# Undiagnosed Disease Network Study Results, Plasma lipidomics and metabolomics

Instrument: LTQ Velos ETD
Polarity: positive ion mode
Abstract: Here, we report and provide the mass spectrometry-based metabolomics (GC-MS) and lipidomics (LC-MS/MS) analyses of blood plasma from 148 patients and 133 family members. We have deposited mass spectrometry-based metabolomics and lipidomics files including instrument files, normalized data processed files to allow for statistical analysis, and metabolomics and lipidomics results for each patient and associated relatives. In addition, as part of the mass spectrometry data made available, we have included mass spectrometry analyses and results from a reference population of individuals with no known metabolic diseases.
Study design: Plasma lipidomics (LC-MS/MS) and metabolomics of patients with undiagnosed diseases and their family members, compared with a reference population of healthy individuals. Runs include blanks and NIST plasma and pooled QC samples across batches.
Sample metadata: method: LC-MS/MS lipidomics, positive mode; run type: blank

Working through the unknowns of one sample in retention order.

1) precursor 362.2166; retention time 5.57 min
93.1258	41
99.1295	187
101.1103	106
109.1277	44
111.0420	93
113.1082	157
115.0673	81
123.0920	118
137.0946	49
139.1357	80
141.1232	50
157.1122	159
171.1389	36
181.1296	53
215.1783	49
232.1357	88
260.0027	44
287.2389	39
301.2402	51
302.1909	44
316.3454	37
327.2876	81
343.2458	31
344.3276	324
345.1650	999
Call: The ion is C17H32NO7+. This scan alone may not settle the call. Much of the strong signal is not assigned to this ion.

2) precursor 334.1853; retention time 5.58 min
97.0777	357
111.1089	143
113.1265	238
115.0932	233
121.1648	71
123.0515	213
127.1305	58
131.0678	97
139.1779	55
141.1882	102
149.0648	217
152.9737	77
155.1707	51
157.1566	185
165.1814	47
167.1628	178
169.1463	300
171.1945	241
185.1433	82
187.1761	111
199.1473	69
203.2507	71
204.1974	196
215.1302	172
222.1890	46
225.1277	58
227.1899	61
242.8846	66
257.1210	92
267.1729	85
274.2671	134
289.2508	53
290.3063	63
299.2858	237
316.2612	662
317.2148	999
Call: The ion is C15H28NO7+. This scan alone may not settle the call. Much of the strong signal is not assigned to this ion.

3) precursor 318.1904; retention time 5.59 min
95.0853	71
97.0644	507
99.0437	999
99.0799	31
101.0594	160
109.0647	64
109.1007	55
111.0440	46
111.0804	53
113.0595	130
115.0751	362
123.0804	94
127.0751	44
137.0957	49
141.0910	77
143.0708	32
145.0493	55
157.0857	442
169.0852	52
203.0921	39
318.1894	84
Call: Likely formula C15H24O6 ([M+NH4]+, ion C15H28NO6+).
Annotated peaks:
  m/z 318.1894 precursor
  m/z 169.0852 C9H13O3+
  m/z 157.0857 C8H13O3+
  m/z 145.0493 C6H9O4+
  m/z 141.0910 C8H13O2+
  m/z 137.0957 C9H13O+
  m/z 127.0751 C7H11O2+
  m/z 123.0804 C8H11O+
  m/z 115.0751 C6H11O2+
  m/z 113.0595 C6H9O2+
  m/z 111.0804 C7H11O+
  m/z 111.0440 C6H7O2+
  m/z 109.1007 C8H13+
  m/z 109.0647 C7H9O+
  m/z 101.0594 C5H9O2+
  m/z 99.0437 C5H7O2+
  m/z 97.0644 C6H9O+
  m/z 95.0853 C7H11+
Chance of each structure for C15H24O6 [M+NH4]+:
  CC=COC1C(C2COC(C)(C)O2)OC2OC(C)(C)OC21 (0.11)
  something else (0.89)

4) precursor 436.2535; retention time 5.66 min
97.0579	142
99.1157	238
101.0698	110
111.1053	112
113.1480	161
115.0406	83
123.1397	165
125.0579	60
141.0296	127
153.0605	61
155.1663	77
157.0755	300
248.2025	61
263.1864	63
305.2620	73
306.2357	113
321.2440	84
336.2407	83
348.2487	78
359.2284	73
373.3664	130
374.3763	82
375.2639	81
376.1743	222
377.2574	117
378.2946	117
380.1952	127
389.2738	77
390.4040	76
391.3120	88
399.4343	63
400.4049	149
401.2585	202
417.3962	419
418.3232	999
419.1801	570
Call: Low-mass fragments fit 157.0755 C10H9N2+, 141.0296 C5H5N2O3+.

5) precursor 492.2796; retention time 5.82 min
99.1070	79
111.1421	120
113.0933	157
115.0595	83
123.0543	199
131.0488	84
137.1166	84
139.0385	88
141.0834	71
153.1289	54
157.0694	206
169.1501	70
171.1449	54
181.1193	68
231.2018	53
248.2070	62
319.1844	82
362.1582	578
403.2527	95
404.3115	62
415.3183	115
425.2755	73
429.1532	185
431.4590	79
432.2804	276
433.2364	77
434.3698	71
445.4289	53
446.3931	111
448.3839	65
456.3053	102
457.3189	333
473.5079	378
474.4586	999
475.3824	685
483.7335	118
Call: The ion is C23H42NO10+. This scan alone may not settle the call.

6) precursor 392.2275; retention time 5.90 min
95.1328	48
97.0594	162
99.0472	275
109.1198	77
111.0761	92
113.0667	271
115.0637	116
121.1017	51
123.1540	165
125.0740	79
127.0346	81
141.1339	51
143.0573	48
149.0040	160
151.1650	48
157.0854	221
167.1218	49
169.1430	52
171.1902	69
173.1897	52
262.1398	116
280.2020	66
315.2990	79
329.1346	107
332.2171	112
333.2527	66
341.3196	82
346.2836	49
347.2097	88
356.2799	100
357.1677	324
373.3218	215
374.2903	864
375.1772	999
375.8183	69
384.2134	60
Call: Low-mass fragments fit 173.1897 C11H25O+, 157.0854 C8H13O3+.

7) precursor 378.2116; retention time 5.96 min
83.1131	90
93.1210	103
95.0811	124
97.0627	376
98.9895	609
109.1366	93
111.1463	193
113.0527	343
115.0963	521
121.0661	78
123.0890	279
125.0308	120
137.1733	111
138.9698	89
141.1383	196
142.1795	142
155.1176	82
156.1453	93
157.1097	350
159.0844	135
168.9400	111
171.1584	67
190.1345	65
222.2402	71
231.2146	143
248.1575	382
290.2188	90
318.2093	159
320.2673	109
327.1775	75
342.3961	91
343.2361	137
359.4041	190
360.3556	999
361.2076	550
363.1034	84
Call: Low-mass fragments fit 155.1176 C8H15N2O+, 141.1383 C8H17N2+.

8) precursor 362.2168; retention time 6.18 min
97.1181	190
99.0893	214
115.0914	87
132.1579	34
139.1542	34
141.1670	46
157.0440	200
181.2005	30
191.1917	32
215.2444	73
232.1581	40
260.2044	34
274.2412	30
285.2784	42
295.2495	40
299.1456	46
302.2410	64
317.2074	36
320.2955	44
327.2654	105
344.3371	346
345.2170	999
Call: The ion is C17H32NO7+. This scan alone may not settle the call.

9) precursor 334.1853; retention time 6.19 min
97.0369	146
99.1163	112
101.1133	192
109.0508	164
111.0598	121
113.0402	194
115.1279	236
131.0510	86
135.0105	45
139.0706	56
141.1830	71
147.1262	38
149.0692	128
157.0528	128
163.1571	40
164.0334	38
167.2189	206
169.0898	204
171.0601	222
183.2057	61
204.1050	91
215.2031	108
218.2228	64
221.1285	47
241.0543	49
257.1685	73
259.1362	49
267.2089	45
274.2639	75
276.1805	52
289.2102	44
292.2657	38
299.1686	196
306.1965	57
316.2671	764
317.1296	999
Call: The ion is C15H28NO7+. This scan alone may not settle the call. Much of the strong signal is not assigned to this ion.

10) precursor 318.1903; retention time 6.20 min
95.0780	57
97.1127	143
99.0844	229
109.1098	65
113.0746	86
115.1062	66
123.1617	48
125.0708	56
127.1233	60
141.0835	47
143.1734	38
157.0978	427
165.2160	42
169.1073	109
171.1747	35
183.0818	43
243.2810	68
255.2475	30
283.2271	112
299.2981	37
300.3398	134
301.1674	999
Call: Tentative composition C15H28NO6+. This scan alone may not settle the call.

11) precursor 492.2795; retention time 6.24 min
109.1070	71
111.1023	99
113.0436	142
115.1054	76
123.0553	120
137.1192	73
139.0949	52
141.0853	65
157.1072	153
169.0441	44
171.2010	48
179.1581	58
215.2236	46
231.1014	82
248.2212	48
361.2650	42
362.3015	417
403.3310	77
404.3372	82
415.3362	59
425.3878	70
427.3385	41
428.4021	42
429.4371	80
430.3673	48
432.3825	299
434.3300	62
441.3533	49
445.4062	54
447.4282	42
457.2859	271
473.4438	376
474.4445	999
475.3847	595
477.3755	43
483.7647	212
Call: The ion is C23H42NO10+. This scan alone may not settle the call.

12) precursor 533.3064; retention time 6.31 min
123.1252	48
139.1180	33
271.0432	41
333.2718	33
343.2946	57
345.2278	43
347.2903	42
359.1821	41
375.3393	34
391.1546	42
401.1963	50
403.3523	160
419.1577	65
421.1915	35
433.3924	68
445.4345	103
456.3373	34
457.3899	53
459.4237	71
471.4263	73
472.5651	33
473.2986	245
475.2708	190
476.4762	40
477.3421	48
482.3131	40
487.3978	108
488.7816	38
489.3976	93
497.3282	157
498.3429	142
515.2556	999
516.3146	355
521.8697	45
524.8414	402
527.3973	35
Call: Tentative composition C25H45N2O10+. Another ion of the same compound would help confirm this. Much of the strong signal is not assigned to this ion.

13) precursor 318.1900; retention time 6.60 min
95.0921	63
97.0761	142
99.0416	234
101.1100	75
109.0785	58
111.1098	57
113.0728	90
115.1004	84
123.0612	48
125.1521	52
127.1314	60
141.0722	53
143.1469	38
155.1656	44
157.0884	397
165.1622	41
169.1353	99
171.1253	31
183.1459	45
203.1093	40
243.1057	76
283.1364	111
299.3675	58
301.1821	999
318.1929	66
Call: The ion is C15H28NO6+. This scan alone may not settle the call. Much of the strong signal is not assigned to this ion.

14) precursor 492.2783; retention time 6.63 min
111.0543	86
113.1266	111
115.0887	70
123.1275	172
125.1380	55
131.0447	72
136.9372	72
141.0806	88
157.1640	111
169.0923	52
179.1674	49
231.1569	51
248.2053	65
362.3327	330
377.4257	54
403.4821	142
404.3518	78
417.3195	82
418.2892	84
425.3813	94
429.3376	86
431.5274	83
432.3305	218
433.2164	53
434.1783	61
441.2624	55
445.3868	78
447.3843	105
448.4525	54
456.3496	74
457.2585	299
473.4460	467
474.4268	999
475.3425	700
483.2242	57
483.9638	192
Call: Tentative composition C23H42NO10+. This scan alone may not settle the call.

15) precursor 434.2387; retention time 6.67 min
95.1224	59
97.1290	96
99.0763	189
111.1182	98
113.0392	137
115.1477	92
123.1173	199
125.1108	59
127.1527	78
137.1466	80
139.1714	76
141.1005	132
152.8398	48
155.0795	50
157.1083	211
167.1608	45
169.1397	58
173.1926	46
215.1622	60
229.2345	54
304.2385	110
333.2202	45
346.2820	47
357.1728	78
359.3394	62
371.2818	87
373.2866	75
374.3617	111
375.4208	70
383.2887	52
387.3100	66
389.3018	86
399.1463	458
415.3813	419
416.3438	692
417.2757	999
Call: Tentative composition C20H36NO9+. This scan alone may not settle the call.

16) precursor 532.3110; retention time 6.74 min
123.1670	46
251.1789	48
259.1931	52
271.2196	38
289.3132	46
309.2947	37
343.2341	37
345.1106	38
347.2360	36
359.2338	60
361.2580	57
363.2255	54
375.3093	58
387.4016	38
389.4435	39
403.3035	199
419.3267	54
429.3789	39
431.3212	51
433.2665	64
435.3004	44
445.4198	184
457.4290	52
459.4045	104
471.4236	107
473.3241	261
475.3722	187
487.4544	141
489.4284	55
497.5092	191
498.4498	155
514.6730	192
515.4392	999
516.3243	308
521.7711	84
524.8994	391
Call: Tentative composition C26H46NO10+. This scan alone may not settle the call. Much of the strong signal is not assigned to this ion.
